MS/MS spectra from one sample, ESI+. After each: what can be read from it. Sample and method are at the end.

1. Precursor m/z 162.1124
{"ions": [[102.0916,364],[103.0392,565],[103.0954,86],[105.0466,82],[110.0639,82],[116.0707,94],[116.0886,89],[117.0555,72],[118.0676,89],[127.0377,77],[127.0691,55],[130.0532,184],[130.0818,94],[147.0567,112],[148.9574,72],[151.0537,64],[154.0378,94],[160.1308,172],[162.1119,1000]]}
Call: Losses from the precursor: C2H7N to 117.0555, C2H6O to 116.0707, C3H9N to 103.0392, C2H4O2 to 102.0916. Peaks explained: 117.0555 C5H9O3+, 116.0707 C5H10NO2+, 103.0392 C4H7O3+, 102.0916 C5H12NO+. The ion is C7H16NO3+. RT 19 s.

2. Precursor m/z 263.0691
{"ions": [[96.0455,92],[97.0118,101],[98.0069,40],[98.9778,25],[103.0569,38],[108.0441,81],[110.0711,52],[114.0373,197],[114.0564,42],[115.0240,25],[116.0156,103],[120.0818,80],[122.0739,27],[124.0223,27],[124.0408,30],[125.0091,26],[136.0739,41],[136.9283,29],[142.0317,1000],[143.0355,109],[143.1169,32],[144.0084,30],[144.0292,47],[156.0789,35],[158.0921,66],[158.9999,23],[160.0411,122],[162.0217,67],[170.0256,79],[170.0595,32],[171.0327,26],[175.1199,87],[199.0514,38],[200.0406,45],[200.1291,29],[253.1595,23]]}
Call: Peaks explained: 160.0411 C6H10NO2S+, 142.0317 C6H8NOS+, 116.0156 C4H6NOS+, 114.0373 C5H8NS+. C9H15N2O5S+; most likely C9H14N2O5S as [M+H]+. No structure assigned. Likely class: Carboxylic acids and derivatives. RT 28 s.

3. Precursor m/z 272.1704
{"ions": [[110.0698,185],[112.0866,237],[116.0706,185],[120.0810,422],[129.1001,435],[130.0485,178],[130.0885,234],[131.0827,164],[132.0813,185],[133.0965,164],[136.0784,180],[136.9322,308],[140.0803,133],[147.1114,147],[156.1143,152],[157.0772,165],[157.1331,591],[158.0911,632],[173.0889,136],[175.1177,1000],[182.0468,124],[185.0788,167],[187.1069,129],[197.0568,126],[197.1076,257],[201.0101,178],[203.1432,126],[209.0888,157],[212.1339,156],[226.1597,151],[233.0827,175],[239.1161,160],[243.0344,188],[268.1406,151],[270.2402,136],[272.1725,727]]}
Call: Low-mass fragments fit 147.1114 C6H15N2O2+, 116.0706 C5H10NO2+. Candidate ion formulas, none certain: C11H22N5O3+ 0.09. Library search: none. RT 41 s.

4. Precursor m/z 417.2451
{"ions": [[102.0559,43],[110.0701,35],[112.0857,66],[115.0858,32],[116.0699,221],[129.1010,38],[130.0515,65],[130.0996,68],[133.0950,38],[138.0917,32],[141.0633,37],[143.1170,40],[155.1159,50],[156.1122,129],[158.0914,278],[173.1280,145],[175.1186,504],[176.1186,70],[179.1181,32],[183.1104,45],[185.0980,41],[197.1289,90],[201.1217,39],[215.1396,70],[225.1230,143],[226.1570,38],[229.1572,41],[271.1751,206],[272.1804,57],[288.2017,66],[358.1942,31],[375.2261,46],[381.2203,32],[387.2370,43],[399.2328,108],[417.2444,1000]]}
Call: Losses from the precursor: H2O to 399.2328, C5H7NO3 to 288.2017. Fragment formulas: 271.1751 C12H23N4O3+, 175.1186 C6H15N4O2+, 158.0914 C6H12N3O2+, 116.0699 C5H10NO2+. C17H33N6O6+; most likely C17H32N6O6 as [M+H]+. No structure assigned. Likely class: Polypeptides. RT 45 s.

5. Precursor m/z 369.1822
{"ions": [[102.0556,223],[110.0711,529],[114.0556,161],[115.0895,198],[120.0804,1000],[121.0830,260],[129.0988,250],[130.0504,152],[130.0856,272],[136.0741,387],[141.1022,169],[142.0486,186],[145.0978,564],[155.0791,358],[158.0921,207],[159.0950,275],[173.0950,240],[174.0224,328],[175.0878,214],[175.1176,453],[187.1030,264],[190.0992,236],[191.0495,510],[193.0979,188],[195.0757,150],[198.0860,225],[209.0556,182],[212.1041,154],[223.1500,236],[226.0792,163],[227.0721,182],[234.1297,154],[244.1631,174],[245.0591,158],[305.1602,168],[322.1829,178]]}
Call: Low-mass fragments fit 114.0556 C5H8NO2+, 102.0556 C4H8NO2+. No confident formula. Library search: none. RT 46 s.

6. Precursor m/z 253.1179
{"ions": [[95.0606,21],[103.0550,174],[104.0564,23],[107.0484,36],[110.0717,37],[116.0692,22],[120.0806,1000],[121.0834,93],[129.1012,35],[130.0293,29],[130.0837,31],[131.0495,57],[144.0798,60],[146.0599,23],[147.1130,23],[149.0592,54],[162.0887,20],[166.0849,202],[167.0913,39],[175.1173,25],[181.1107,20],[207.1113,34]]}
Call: Tentatively Ser-phe, NC(CO)C(=O)NC(Cc1ccccc1)C(=O)O or a related isomer (C12H16N2O4, [M+H]+). Likely class: Carboxylic acids and derivatives. RT 49 s.
Structure candidates for C12H16N2O4 [M+H]+, most likely first: Ser-phe, NC(CO)C(=O)NC(Cc1ccccc1)C(=O)O, p=65%; not listed, p=35%

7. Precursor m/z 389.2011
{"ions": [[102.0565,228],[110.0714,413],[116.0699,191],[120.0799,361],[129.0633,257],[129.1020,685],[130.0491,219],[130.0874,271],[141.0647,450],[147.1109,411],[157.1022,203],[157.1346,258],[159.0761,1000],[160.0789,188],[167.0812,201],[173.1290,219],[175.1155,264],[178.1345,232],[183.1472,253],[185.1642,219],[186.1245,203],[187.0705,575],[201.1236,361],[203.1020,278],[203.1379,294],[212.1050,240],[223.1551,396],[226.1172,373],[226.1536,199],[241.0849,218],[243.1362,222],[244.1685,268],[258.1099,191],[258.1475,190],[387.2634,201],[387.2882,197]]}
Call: Losses from the precursor: C8H13NO5 to 186.1245. C16H29N4O7+; most likely C16H28N4O7 as [M+H]+. No structure assigned. A better scan would help confirm this. RT 52 s.
Structure candidates for C16H28N4O7 [M+H]+, most likely first: Glu-Gln-Leu, CC(C)CC(NC(=O)C(CCC(N)=O)NC(=O)C(N)CCC(=O)O)C(=O)O, p=14%; Gln-Glu-Ile, CCC(C)C(NC(=O)C(CCC(=O)O)NC(=O)C(N)CCC(N)=O)C(=O)O, p=4%; Gln-Glu-Leu, CC(C)CC(NC(=O)C(CCC(=O)O)NC(=O)C(N)CCC(N)=O)C(=O)O, p=3%; Glu-Gln-Ile, CCC(C)C(NC(=O)C(CCC(N)=O)NC(=O)C(N)CCC(=O)O)C(=O)O, p=3%; not listed, p=76%

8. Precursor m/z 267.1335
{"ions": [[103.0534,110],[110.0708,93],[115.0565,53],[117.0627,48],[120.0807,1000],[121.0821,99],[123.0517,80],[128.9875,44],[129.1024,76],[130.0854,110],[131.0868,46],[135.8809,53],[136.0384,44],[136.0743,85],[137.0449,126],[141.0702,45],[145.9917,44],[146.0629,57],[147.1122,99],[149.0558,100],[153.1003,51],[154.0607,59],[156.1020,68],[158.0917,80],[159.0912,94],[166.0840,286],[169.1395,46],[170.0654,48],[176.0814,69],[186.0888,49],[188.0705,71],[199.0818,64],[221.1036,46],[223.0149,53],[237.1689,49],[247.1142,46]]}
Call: C13H19N2O4+; most likely C13H18N2O4 as [M+H]+. No structure assigned. A better scan would help confirm this. RT 59 s.

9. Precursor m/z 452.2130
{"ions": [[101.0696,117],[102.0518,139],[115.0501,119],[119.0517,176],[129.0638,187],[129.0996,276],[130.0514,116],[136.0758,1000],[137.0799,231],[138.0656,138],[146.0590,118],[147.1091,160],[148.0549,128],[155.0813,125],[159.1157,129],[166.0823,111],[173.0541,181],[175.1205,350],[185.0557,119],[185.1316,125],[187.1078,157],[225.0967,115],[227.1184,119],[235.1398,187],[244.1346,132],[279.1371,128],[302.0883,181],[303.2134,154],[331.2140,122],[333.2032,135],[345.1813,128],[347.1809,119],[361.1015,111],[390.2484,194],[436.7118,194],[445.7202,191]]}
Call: Low-mass fragments fit 173.0541 C6H9N2O4+, 101.0696 C4H9N2O+. No confident formula. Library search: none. RT 64 s.

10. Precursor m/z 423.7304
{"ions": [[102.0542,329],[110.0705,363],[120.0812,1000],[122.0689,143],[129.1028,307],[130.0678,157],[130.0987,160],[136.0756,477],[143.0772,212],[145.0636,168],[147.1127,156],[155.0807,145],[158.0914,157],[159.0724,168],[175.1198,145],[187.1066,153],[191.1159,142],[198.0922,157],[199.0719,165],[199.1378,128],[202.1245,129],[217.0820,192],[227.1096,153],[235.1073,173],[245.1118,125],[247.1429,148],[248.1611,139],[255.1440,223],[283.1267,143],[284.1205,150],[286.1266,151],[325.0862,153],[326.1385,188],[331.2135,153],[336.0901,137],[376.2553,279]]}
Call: Low-mass fragments fit 102.0542 C4H8NO2+. No confident formula. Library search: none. RT 72 s.

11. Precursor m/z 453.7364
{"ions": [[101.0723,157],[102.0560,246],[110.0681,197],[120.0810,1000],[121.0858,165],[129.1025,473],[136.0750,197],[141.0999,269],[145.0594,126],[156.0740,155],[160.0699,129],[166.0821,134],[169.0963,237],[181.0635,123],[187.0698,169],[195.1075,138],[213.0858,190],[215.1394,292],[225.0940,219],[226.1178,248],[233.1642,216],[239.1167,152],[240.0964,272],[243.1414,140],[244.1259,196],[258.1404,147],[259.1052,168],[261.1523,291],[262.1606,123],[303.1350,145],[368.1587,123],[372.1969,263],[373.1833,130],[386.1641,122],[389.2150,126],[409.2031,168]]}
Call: Low-mass fragments fit 145.0594 C5H9N2O3+, 102.0560 C4H8NO2+, 101.0723 C4H9N2O+. No confident formula. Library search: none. RT 81 s.

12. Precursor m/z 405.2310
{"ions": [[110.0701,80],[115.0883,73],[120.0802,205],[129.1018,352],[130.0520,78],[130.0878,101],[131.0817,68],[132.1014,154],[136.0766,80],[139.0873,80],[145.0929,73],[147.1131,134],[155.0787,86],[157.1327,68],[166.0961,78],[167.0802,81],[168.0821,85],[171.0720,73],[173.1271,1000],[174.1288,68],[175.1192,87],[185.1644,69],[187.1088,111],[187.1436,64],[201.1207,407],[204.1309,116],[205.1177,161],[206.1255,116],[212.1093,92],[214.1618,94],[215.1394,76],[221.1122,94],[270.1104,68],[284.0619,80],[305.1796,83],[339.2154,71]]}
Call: Tentatively CC(C)CC(NC(=O)C(NC(=O)C(N)CO)C(C)C)C(=O)NC(CO)C(=O)O or a related isomer (C17H32N4O7, [M+H]+). Likely class: Polypeptides. A better scan would help confirm this. RT 86 s.

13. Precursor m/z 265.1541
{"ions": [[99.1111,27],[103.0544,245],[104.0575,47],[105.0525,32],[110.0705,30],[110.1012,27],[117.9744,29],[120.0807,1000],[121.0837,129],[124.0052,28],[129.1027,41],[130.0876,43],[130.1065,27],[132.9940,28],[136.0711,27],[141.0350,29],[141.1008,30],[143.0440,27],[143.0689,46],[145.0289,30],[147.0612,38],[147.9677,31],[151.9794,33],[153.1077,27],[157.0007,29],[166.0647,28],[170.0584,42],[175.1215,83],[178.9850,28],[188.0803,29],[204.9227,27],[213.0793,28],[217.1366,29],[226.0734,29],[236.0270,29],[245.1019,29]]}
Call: Tentatively Phenylalanylvaline, CC(C)C(NC(=O)C(N)Cc1ccccc1)C(=O)O or a related isomer (C14H20N2O3, [M+H]+). Likely class: Carboxylic acids and derivatives. RT 96 s.

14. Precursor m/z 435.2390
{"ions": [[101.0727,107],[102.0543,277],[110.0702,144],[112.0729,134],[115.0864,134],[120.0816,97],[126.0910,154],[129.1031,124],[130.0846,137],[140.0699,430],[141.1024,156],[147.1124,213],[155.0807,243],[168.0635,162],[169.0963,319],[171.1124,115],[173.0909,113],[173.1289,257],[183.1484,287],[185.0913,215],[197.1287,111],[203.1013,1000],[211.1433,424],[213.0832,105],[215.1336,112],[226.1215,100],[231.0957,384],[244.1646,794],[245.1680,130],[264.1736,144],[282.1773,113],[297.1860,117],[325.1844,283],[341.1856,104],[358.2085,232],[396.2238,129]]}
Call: Probably not a sample metabolite as such: magnesium adduct ion, MgC15H38N3O8Na+. RT 102 s.

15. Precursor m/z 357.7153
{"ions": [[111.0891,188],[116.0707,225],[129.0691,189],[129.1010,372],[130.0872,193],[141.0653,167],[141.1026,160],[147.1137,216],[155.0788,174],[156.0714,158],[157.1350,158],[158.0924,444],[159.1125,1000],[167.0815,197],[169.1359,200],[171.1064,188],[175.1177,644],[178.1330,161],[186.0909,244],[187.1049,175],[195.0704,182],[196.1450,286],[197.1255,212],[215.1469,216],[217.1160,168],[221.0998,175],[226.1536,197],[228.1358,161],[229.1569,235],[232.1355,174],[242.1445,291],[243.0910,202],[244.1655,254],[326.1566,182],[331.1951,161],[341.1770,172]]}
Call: Low-mass fragments fit 157.1350 C8H17N2O+, 116.0707 C5H10NO2+. No confident formula. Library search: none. RT 109 s.

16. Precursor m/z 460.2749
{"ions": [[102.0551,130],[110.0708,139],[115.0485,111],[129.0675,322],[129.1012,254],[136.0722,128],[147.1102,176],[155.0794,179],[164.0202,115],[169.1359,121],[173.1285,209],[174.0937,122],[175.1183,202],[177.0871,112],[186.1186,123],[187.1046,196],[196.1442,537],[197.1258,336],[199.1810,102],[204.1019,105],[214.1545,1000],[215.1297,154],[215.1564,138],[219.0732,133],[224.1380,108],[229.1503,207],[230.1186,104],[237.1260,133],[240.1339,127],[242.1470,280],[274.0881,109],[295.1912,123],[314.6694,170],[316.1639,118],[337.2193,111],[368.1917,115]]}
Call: C20H38N5O7+; most likely C20H37N5O7 as [M+H]+. No structure assigned. A better scan would help confirm this. RT 113 s.

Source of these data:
Sample origin: Mus musculus
Acquired on: maXis
Preparation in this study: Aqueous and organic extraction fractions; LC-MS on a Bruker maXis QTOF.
Extract: aqueous
Dataset: Mouse dataset
Repository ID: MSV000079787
